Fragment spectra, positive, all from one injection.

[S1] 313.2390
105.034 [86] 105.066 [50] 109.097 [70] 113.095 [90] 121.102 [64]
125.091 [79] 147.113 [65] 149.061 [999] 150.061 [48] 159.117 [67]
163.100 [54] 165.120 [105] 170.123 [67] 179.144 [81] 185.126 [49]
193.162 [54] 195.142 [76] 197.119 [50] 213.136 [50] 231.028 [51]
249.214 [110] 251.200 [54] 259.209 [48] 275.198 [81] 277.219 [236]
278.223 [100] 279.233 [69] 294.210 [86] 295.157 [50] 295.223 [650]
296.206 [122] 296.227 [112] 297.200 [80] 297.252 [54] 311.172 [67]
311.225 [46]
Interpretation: Best ion formula, uncertain: C18H33O4+. This scan alone may not settle the call. RT = 5.2 min.
Peak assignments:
105.034 C7H5O+
113.095 C7H13O+
121.102 C9H13+
149.061 C9H9O2+
159.117 C12H15+
179.144 C12H19O+
197.119 C11H17O3+
251.200 C16H27O2+
277.219 C18H29O2+
295.223 C18H31O3+

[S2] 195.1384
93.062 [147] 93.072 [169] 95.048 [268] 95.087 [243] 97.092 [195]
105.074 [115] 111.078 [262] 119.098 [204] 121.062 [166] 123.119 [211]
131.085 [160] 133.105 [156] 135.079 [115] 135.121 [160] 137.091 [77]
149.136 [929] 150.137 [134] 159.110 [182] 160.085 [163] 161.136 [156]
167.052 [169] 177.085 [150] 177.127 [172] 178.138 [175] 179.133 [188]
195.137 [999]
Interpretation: Best ion formula, uncertain: C12H19O2+. RT = 5.2 min

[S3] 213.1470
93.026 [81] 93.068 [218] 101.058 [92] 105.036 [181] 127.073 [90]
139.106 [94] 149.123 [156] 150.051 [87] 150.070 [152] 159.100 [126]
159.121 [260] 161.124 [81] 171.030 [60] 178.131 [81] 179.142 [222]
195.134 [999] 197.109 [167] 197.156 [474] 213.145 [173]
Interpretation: The ion is C12H21O3+. This scan alone may not settle the call. Some main peaks are unassigned, so the spectrum may be mixed. RT = 5.2 min

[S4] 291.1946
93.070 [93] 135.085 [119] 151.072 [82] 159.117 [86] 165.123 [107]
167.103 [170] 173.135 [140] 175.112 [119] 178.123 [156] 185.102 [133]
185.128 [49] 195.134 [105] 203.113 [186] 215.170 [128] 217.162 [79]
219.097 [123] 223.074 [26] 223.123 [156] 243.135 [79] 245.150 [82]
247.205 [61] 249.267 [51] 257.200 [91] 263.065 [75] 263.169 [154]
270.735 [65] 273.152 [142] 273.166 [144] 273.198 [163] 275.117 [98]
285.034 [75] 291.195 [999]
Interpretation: Best ion formula, uncertain: C18H27O3+. This scan alone may not settle the call. Some main peaks are unassigned, so the spectrum may be mixed. RT = 5.2 min

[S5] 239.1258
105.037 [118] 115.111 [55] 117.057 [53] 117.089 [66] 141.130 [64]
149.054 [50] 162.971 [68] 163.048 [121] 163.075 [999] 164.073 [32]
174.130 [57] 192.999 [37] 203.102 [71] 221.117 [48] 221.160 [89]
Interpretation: Likely formula C13H18O4 ([M+H]+, ion C13H19O4+). Class: Benzene and substituted derivatives. This scan alone may not settle the call. RT = 5.2 min.
Peak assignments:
115.111 C7H15O+
117.089 C6H13O2+
163.075 C10H11O2+
221.117 C13H17O3+
Structure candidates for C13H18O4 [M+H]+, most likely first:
1-(2-hydroxypropoxy)propan-2-yl benzoate, CC(O)COCC(C)OC(=O)c1ccccc1: 0.30
3-(3-hydroxypropoxy)propyl benzoate, O=C(OCCCOCCCO)c1ccccc1: 0.11
2-(2-hydroxypropoxy)propyl benzoate, CC(O)COC(C)COC(=O)c1ccccc1: 0.05
1-(1-hydroxypropan-2-yloxy)propan-2-yl benzoate, CC(CO)OCC(C)OC(=O)c1ccccc1: 0.05
2-(1-hydroxypropan-2-yloxy)propyl benzoate, CC(CO)OC(C)COC(=O)c1ccccc1: 0.03
not listed: 0.46

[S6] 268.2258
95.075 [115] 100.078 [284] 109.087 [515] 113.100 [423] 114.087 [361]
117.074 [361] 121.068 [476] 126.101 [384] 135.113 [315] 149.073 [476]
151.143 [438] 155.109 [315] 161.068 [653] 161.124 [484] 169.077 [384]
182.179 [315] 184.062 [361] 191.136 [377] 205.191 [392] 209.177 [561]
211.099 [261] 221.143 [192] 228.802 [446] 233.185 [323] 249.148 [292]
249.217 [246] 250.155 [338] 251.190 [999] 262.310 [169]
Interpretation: Best ion formula, uncertain: C16H30NO2+. RT = 5.2 min

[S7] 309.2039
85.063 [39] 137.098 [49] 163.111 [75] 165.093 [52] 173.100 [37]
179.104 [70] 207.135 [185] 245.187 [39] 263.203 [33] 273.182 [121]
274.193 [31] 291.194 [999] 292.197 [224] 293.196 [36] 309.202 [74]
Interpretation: Best ion formula, uncertain: C18H29O4+. RT = 5.2 min.
Peak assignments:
163.111 C11H15O+
165.093 C10H13O2+
273.182 C18H25O2+
291.194 C18H27O3+

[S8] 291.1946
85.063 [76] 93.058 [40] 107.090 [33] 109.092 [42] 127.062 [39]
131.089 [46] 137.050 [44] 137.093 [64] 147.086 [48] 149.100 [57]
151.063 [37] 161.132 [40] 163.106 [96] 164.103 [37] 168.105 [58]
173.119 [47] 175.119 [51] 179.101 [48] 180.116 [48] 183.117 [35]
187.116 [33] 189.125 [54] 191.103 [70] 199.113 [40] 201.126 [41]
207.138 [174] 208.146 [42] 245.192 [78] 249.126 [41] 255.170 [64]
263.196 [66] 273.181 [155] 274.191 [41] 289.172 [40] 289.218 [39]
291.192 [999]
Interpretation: Best ion formula, uncertain: C18H27O3+. RT = 5.2 min

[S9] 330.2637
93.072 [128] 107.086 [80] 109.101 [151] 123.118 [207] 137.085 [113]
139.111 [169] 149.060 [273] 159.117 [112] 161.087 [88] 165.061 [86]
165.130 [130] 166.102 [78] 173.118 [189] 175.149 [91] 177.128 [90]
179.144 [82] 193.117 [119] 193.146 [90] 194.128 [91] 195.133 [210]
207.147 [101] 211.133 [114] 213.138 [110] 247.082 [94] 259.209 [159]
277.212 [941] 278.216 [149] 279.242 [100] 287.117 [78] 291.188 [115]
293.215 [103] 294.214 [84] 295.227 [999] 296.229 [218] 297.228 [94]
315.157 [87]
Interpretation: Best ion formula, uncertain: C18H36NO4+. RT = 5.2 min.
Peak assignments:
93.072 C7H9+
107.086 C8H11+
109.101 C8H13+
123.118 C9H15+
139.111 C9H15O+
149.060 C9H9O2+
159.117 C12H15+
173.118 C9H17O3+
175.149 C13H19+
177.128 C12H17O+
179.144 C12H19O+
295.227 C18H31O3+

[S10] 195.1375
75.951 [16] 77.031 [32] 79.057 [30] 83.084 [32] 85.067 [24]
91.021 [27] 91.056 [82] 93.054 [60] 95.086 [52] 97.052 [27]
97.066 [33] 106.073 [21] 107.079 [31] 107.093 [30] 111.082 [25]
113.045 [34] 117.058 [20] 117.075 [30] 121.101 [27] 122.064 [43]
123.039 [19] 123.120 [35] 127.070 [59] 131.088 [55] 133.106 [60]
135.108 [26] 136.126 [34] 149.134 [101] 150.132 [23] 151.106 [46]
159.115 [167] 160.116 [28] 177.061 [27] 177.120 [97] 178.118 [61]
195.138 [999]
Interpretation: Best ion formula, uncertain: C12H19O2+. RT = 5.3 min

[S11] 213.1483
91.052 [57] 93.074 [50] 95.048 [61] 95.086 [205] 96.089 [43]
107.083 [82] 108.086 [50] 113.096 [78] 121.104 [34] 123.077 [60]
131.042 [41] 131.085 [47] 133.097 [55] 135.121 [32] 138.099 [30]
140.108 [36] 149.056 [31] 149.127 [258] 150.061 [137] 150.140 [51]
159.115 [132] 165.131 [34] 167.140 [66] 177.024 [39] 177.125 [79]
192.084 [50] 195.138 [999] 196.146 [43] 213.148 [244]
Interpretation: Likely formula C12H20O3 ([M+H]+, ion C12H21O3+). RT = 5.3 min.
Peak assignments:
95.048 C6H7O+
95.086 C7H11+
113.096 C7H13O+
131.085 C10H11+
195.138 C12H19O2+
213.148 C12H21O3+ (precursor)

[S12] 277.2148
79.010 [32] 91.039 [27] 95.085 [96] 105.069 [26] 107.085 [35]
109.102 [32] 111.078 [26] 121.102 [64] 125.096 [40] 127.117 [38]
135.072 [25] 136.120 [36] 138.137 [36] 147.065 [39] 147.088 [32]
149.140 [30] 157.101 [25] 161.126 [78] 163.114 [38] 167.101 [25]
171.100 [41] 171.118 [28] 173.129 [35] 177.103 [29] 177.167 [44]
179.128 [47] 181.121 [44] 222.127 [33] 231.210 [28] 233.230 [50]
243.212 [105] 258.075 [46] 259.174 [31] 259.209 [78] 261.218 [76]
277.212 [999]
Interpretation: Precursor loses CH2O2 to 231.210. Small ions: 121.102 C9H13+, 109.102 C8H13+. RT = 5.3 min

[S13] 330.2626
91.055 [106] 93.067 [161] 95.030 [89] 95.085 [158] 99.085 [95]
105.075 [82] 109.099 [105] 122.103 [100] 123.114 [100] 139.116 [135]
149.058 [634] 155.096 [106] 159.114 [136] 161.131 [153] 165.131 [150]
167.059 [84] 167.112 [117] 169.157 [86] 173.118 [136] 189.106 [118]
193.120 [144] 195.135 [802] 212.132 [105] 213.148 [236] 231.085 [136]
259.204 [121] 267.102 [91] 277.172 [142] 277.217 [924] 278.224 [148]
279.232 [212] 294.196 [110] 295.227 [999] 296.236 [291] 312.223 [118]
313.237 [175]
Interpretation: Best ion formula, uncertain: C18H36NO4+. RT = 5.3 min.
Peak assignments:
91.055 C7H7+
95.085 C7H11+
149.058 C9H9O2+
161.131 C12H17+
169.157 C11H21O+
173.118 C9H17O3+
213.148 C12H21O3+
259.204 C18H27O+
277.217 C18H29O2+
295.227 C18H31O3+
313.237 C18H33O4+

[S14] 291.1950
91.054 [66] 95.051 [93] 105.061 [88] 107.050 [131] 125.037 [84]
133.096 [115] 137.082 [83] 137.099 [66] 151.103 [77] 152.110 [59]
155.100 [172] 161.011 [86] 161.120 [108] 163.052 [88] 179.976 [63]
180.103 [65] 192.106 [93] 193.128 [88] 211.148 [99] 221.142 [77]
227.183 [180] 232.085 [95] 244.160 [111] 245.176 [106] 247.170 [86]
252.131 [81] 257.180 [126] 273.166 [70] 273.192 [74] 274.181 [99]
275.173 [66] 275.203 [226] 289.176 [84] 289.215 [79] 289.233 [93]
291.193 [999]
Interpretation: Best ion formula, uncertain: C18H27O3+. RT = 5.3 min

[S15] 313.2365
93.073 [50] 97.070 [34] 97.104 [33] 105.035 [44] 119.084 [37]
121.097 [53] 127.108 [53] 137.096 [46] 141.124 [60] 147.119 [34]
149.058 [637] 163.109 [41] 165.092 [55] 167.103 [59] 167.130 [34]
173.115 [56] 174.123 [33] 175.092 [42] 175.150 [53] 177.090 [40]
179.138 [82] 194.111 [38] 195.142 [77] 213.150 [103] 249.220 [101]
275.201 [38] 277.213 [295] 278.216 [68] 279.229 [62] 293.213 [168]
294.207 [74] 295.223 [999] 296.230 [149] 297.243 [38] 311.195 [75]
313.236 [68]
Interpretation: The ion is C18H33O4+. RT = 5.3 min

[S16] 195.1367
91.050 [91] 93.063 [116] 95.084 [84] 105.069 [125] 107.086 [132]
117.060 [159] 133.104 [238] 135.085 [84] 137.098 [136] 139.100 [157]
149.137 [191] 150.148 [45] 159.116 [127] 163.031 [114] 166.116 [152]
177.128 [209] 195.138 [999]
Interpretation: Likely formula C12H18O2 ([M+H]+, ion C12H19O2+). RT = 5.3 min

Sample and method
Source given for the study: environmental samples
Instrument: maXis
Study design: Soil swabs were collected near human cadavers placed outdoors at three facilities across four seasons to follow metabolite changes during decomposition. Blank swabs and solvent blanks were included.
Material: soil swab near human cadaver
Setting: temperate forest facility
Method: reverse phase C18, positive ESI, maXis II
Treatment: cadaver decomposition
Dataset: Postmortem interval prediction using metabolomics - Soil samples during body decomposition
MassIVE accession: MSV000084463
